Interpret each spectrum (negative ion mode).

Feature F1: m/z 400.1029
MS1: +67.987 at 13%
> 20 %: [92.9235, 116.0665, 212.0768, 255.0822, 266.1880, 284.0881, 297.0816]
Best ion formula, uncertain: C20H18NO8-. A better scan would help confirm this. Retention 206 s.

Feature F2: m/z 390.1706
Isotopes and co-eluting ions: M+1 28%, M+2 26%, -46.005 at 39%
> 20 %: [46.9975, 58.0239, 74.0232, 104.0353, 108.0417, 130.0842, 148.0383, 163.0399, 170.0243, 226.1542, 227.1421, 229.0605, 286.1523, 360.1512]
Best ion formula, uncertain: C16H28N3O6S-. This ion alone may not settle the call. Confidence 0.65. Retention 214 s.
Fragment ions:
m/z 286.1523 C13H22N2O5-•
m/z 229.0605 C9H11NO6-•
m/z 227.1421 C14H17N3-•
m/z 226.1542 C11H20N3O2-
m/z 163.0399 C9H7O3-
m/z 104.0353 C3H6NO3-

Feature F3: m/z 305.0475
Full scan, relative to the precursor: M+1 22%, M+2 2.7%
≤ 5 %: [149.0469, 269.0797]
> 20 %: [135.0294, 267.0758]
Likely Inosine, O=c1nc[nH]c2c1ncn2C1OC(CO)C(O)C1O (C10H12N4O5, [M+Cl]-). What was isolated is the M+2 isotope of that ion. Confidence 0.70. Retention 213 s.

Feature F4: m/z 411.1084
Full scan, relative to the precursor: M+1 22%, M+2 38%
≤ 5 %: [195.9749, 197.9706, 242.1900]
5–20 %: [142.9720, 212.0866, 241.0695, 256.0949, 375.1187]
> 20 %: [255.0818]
Likely Riboflavin, Cc1cc2nc3c(=O)[nH]c(=O)nc-3n(CC(O)C(O)C(O)CO)c2cc1C (C17H20N4O6, [M+Cl]-). Class: Pteridines and derivatives. This ion alone may not settle the call. Confidence 0.77. Retention 207 s.
Fragment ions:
m/z 255.0818 C16H14ClN-•
m/z 241.0695 C6H14ClN4O4-

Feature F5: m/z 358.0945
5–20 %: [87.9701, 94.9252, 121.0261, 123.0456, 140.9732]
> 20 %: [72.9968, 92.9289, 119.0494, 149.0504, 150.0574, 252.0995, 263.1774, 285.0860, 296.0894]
Best ion formula, uncertain: C18H16NO7-. A better scan would help confirm this. Much of the strong signal is not assigned to this ion. Retention 208 s.

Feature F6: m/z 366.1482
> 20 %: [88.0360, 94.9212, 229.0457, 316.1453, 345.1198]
Best ion formula, uncertain: C19H25ClNO4-. Much of the strong signal is not assigned to this ion. The spectrum may be mixed. Retention 211 s.

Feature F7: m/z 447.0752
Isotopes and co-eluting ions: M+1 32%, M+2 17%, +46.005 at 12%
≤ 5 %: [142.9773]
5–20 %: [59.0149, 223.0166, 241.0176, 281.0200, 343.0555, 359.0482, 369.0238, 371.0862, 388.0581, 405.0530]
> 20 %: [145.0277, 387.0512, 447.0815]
Mass differences fit C2H4O2 to 387.0512. Low-mass fragments fit 59.0149 C2H3O2-. Retention 215 s.

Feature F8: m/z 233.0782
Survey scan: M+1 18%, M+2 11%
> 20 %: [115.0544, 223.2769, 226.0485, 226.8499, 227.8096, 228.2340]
Best ion formula, uncertain: C9H15N2O3S-. What was isolated is the M+2 isotope of that ion. Retention 214 s.

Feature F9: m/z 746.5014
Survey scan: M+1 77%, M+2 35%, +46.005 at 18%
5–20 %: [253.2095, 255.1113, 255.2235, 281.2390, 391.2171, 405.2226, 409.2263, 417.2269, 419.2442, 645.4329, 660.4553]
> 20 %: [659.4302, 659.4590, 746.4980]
Best ion formula, uncertain: C39H73NO10P-. Confidence 0.51. Retention 202 s.
Fragment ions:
m/z 746.4980 C39H73NO10P- precursor
m/z 660.4553 C35H67NO8P- loss of C4H6O2
m/z 659.4302 C35H64O9P- loss of C4H9NO
m/z 417.2269 C17H38O9P-
m/z 255.1113 C12H17NO5-•

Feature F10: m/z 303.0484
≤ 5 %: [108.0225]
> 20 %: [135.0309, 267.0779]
Tentatively Inosine, O=c1nc[nH]c2c1ncn2C1OC(CO)C(O)C1O or a related isomer (C10H12N4O5, [M+Cl]-). Confidence 0.63. Retention 207 s.
Chance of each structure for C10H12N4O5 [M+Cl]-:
Inosine, O=c1nc[nH]c2c1ncn2C1OC(CO)C(O)C1O 33%
Allopurinol riboside, OCC1OC(n2ncc3c(O)ncnc32)C(O)C1O 5%
other 62%

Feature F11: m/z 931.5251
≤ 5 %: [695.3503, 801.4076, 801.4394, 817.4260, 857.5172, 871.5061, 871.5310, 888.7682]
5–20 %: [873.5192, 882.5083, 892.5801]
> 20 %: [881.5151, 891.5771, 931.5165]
Best ion formula, uncertain: C49H81NaO13P-. This ion alone may not settle the call. Retention 196 s.

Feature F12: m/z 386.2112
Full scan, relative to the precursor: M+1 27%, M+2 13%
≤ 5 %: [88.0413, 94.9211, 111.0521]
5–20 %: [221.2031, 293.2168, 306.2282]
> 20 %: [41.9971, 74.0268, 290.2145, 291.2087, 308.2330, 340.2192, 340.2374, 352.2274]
Likely formula C18H33N3O4S ([M-H]-, ion C18H32N3O4S-). Class: Carboxylic acids and derivatives. Confidence 0.86. Retention 199 s.
Fragment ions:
m/z 340.2374 C18H32N2O4-•
m/z 308.2330 C17H30N3O2- loss of CH2O2S
m/z 221.2031 C14H25N2-
m/z 88.0413 C3H6NO2-

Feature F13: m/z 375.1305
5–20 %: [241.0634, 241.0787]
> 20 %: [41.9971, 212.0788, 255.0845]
[M-H]- of C17H20N4O6; best candidate, uncertain: Riboflavin, Cc1cc2nc3c(=O)[nH]c(=O)nc-3n(CC(O)C(O)C(O)CO)c2cc1C. Class: Pteridines and derivatives. Confidence 0.51. Retention 206 s.
Chance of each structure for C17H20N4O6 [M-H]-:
Riboflavin, Cc1cc2nc3c(=O)[nH]c(=O)nc-3n(CC(O)C(O)C(O)CO)c2cc1C 51%
Cc1ccc2c(nc3c(=O)[nH]c(=O)nc-3n2CC(O)C(O)C(O)CO)c1C 10%
Cc1cc2nc3[nH]c(=O)n(CC(O)C(O)C(O)CO)c(=O)c3nc2cc1C 5%
Cc1ccc2nc3c(=O)[nH]c(=O)nc-3n(CC(O)C(O)C(O)CO)c2c1C 4%
other 30%
Fragment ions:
m/z 255.0845 C10H13N3O5-•
m/z 241.0634 C13H9N2O3-
m/z 212.0788 C9H12N2O4-•

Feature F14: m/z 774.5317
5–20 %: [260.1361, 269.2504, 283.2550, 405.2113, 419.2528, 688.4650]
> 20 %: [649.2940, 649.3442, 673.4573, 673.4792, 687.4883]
Best ion formula, uncertain: C41H77NO10P-. Retention 201 s.

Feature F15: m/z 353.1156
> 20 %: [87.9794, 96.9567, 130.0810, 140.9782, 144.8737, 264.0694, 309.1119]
Best ion formula, uncertain: C16H21N2O5S-. A better scan would help confirm this. The spectrum may be mixed. Retention 204 s.

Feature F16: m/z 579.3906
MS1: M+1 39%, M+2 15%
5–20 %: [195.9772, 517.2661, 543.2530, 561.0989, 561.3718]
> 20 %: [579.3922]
Best ion formula, uncertain: C33H55O8-. A better scan would help confirm this. Retention 206 s.

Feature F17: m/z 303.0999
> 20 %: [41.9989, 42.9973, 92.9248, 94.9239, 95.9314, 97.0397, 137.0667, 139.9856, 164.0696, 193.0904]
Formula candidates: C15H15N2O5- (score 0.23, explains 55%). Retention 198 s.

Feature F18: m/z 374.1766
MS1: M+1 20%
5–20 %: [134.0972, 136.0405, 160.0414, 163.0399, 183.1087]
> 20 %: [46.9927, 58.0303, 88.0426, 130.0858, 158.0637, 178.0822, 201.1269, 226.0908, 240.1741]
Likely formula C16H29N3O5S ([M-H]-, ion C16H28N3O5S-). Class: Carboxylic acids and derivatives. Confidence 0.92. Retention 198 s.
Chance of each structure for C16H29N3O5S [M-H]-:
CSCCC(NC(C)=O)C(=O)NC(CC(C)C)C(=O)NC(C)C(=O)O (in silico) 14%
CCC(C)C(NC(=O)C(CCSC)NC(C)=O)C(=O)NC(C)C(=O)O (in silico) 4%
other 82%
Fragment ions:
m/z 226.0908 C11H16NO2S-
m/z 163.0399 C9H7O3-
m/z 160.0414 C9H6NO2-
m/z 158.0637 C7H12NOS-
m/z 136.0405 C7H6NO2-
m/z 134.0972 C9H12N-
m/z 58.0303 C2H4NO-

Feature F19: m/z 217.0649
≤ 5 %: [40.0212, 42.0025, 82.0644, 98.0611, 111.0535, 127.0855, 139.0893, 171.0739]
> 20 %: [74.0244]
Formula candidates: C8H13N2O3S- (score 0.20, explains 42%). Low-mass fragments fit 74.0244 C2H4NO2-. Retention 209 s.

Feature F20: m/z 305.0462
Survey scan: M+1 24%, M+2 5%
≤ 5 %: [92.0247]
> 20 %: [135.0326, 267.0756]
Best ion formula, uncertain: C10H12ClN4O5-. What was isolated is the M+2 isotope of that ion. Confidence 0.72. Retention 207 s.

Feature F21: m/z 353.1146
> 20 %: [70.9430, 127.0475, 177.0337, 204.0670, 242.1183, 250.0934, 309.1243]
Best ion formula, uncertain: C19H17N2O5-. Retention 202 s.

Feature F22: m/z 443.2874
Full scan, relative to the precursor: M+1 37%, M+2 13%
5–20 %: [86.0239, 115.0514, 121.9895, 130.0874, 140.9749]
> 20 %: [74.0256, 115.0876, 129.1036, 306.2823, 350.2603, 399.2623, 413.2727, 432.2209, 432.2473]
Low-mass fragments fit 115.0876 C5H11N2O-, 86.0239 C3H4NO2-, 74.0256 C2H4NO2-. Retention 214 s.

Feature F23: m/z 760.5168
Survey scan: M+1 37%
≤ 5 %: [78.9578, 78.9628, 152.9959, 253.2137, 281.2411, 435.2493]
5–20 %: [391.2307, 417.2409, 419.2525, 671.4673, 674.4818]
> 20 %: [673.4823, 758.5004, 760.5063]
Likely formula C40H76NO10P ([M-H]-, ion C40H75NO10P-). Class: Glycerophospholipids. A better scan would help confirm this. Confidence 0.93. Retention 196 s.
Fragment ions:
m/z 760.5063 C40H75NO10P- precursor
m/z 673.4823 C37H70O8P- loss of C3H5NO2
m/z 671.4673 C37H68O8P- loss of C3H7NO2
m/z 435.2493 C21H40O7P-

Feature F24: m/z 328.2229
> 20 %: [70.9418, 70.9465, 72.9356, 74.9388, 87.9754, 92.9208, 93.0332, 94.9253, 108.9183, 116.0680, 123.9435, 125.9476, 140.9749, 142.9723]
Ion formula C16H30N3O4-; adduct and structure open. A better scan would help confirm this. Much of the strong signal is not assigned to this ion. The spectrum may be mixed. Retention 211 s.

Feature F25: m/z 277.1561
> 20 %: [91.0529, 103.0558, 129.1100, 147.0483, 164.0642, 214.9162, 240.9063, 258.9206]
Likely formula C15H22N2O3 ([M-H]-, ion C15H21N2O3-). Much of the strong signal is not assigned to this ion. Retention 198 s.

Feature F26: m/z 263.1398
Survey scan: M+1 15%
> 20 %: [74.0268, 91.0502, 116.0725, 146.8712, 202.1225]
Likely formula C14H20N2O3 ([M-H]-, ion C14H19N2O3-). A better scan would help confirm this. Confidence 0.79. Retention 204 s.
Chance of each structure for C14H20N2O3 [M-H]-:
Valylphenylalanine, CC(C)C(N)C(=O)NC(Cc1ccccc1)C(=O)O 13%
other 87%
Fragment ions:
m/z 202.1225 C13H16NO- loss of CH3NO2
m/z 116.0725 C5H10NO2-
m/z 91.0502 C2H7N2O2-

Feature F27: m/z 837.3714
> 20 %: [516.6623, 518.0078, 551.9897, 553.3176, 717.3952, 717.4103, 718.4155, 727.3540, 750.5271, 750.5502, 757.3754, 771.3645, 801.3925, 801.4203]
Mass differences fit HCl to 801.3925. The spectrum may be mixed. Retention 212 s.

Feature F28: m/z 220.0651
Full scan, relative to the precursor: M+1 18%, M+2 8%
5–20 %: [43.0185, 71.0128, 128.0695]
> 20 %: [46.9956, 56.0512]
[M-H]- of C8H15NO4S; best candidate, uncertain: N-lactoyl-Methionine, CSCCC(NC(=O)C(C)O)C(=O)O. Class: Carboxylic acids and derivatives. A better scan would help confirm this. Confidence 0.61. Retention 202 s.
Chance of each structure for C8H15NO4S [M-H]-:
N-lactoyl-Methionine, CSCCC(NC(=O)C(C)O)C(=O)O 61%
other 39%
Fragment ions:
m/z 71.0128 C3H3O2-
m/z 56.0512 C3H6N-
m/z 46.9956 CH3S-
m/z 43.0185 C2H3O-

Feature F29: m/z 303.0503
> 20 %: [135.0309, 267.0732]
Likely Inosine, O=c1nc[nH]c2c1ncn2C1OC(CO)C(O)C1O (C10H12N4O5, [M+Cl]-). Confidence 0.78. Retention 207 s.
Chance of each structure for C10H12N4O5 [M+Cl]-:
Inosine, O=c1nc[nH]c2c1ncn2C1OC(CO)C(O)C1O 78%
other 22%
Fragment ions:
m/z 267.0732 C10H11N4O5- loss of HCl

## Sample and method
Sample origin: Homo sapiens
MS platform: ABI Sciex 6600 TripleTOF
Genotype: wild type
Strain: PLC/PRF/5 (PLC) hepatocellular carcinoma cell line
Material: Cultured cells
Sample: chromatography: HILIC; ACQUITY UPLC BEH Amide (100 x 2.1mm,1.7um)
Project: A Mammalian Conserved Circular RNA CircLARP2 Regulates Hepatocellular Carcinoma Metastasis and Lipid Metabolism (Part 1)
